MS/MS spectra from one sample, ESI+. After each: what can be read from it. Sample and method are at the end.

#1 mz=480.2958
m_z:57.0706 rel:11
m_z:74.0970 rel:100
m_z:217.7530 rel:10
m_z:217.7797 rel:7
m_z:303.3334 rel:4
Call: Ion formula probably C26H42NO7+. This ion alone may not settle the call. Elutes at 7.6 min.
Peaks:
- 57.0706: C4H9+
- 74.0970: C4H12N+

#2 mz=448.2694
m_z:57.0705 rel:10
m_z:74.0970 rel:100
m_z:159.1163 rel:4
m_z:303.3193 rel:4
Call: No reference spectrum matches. Tentative formulas, best first: C25H38NO6+ 0.45. Low-mass fragments fit 74.0970 C4H12N+, 57.0705 C4H9+. Elutes at 7.6 min.

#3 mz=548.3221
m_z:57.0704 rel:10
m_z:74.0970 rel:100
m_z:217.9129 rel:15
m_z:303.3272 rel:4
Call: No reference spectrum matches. No confident formula. Low-mass fragments fit 74.0970 C4H12N+, 57.0704 C4H9+. Elutes at 7.9 min.

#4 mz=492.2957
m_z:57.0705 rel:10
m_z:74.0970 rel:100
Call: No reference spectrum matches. No confident formula. Low-mass fragments fit 74.0970 C4H12N+, 57.0705 C4H9+. Elutes at 7.7 min.

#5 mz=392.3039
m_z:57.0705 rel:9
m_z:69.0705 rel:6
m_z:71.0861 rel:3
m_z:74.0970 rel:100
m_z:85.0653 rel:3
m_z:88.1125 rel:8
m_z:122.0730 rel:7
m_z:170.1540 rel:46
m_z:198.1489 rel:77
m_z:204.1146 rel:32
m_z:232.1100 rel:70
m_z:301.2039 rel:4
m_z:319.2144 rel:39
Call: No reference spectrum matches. No confident formula. Low-mass fragments fit 88.1125 C5H14N+, 74.0970 C4H12N+, 69.0705 C5H9+, 57.0705 C4H9+. Elutes at 7.5 min.

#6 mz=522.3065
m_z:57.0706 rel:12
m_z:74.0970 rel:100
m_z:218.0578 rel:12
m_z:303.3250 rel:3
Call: Ion formula probably C28H44NO8+. Elutes at 7.6 min.
Peaks:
- 57.0706: C4H9+
- 74.0970: C4H12N+
- 218.0578: C12H10O4+•

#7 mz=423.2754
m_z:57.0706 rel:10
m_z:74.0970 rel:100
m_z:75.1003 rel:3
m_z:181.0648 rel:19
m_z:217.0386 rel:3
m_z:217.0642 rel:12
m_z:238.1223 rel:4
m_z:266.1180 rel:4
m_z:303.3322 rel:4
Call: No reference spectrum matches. Tentative formulas, best first: C25H35N4O2+ 0.83. Top candidate: [M+H]+ of C25H34N4O2. If C25H35N4O2+: assigned ions: 266.1180 C17H16NO2+, 181.0648 C13H9O+, 74.0970 C4H12N+, 57.0706 C4H9+. Elutes at 7.7 min.

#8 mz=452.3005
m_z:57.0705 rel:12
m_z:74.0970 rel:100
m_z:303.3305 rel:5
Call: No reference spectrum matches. Tentative formulas, best first: C25H42NO6+ 0.65. If C25H42NO6+: fragments: 74.0970 C4H12N+, 57.0705 C4H9+. Elutes at 7.8 min.

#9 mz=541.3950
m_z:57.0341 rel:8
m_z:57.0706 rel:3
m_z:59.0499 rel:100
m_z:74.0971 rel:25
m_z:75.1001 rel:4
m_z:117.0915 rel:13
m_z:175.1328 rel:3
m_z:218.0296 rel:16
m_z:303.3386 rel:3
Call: [M+H]+ of C27H56O10, probably PPG (9), CC(O)COC(C)COC(C)COC(C)COC(C)COC(C)COC(C)COC(C)COC(C)CO. Class: Organooxygen compounds. Elutes at 7.7 min.
Structure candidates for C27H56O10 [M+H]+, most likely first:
- PPG (9), CC(O)COC(C)COC(C)COC(C)COC(C)COC(C)COC(C)COC(C)COC(C)CO, p=0.71
- none of these, p=0.29
Peaks:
- 57.0341: C3H5O+
- 59.0499: C3H7O+
- 117.0915: C6H13O2+

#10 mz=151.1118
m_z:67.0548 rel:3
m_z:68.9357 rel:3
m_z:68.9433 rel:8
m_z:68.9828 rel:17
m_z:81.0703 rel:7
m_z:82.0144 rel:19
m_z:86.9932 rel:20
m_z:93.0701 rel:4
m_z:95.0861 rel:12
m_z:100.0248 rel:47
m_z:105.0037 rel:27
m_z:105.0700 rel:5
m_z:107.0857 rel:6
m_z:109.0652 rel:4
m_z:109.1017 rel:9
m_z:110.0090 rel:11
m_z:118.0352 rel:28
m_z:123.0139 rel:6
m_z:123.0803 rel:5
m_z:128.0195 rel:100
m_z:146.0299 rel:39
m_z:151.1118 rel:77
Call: Composition C10H15O+; not identified further. Some main peaks are unassigned, so the spectrum may be mixed. Elutes at 7.9 min.

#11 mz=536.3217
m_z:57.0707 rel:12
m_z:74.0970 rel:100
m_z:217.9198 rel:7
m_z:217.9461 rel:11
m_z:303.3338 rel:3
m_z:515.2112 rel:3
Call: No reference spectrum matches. Tentative formulas, best first: C29H46NO8+ 0.17. Low-mass fragments fit 74.0970 C4H12N+. Elutes at 7.7 min.

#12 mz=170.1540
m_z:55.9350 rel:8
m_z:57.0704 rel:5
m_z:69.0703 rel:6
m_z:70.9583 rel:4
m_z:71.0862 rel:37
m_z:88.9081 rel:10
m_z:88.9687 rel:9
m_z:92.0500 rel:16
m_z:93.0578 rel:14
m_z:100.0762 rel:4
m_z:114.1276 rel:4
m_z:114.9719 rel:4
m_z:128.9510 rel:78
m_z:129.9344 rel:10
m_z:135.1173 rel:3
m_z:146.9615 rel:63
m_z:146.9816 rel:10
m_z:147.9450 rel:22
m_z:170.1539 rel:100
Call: Ion formula probably C10H20NO+. Elutes at 7.5 min.

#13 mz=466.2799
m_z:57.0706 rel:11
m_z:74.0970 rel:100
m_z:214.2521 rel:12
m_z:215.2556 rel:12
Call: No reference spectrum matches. Tentative formulas, best first: C25H40NO7+ 0.56. If C25H40NO7+: fragments: 74.0970 C4H12N+, 57.0706 C4H9+. Elutes at 7.5 min.

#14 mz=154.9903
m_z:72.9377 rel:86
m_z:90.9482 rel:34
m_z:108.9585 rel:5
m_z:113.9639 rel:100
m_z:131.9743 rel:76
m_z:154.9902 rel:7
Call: Likely inorganic or metal-containing ion. Elutes at 7.8 min.

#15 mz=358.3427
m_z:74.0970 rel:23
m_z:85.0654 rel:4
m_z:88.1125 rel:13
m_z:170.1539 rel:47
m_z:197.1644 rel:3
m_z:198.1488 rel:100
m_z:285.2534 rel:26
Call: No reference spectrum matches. Tentative formulas, best first: C20H44N3O2+ 0.51. Top candidate: [M+H]+ of C20H43N3O2. If C20H44N3O2+: main product ions: 285.2534 C16H33N2O2+, 170.1539 C10H20NO+, 88.1125 C5H14N+, 74.0970 C4H12N+. Elutes at 7.5 min.

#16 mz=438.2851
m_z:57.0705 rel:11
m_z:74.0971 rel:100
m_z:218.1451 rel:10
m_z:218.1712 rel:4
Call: Ion formula probably C24H40NO6+. Elutes at 7.5 min.
Peaks:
- 57.0705: C4H9+
- 74.0971: C4H12N+

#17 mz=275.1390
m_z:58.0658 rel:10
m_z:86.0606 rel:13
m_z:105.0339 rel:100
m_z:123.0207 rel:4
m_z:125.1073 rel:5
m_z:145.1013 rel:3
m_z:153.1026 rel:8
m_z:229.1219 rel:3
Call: Ion formula probably C15H19N2O3+. This ion alone may not settle the call. Elutes at 7.5 min.
Peaks:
- 58.0658: C3H8N+
- 86.0606: C4H8NO+
- 105.0339: C7H5O+
- 125.1073: C7H13N2+
- 153.1026: C8H13N2O+

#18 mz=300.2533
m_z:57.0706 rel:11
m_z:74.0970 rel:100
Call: Ion C17H34NO3+, likely [M+H]+ of C17H33NO3; structure open. Elutes at 7.5 min.
Structure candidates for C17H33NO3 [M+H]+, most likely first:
- CCC(CC)N(CC(C)C)C(=O)CC(CC)(CC)C(=O)O, p=0.07
- CCC(CC)N(CC(C)C)C(=O)CC(C)(C(=O)O)C(C)C, p=0.03
- none of these, p=0.90
Peaks:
- 57.0706: C4H9+
- 74.0970: C4H12N+

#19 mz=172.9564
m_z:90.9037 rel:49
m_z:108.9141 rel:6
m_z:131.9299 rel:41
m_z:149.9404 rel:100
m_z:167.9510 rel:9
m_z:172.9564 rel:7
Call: Likely inorganic or metal-containing ion. Elutes at 7.5 min.

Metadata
Source given for the study: environmental samples
Instrument: Q Exactive
Preparation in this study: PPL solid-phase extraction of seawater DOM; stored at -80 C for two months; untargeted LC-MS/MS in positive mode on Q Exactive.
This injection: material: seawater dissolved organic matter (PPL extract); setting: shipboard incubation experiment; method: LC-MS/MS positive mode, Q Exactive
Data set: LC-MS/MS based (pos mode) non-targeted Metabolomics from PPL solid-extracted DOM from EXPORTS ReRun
Tags: dom, EXPORTS, Marine Metabolomics
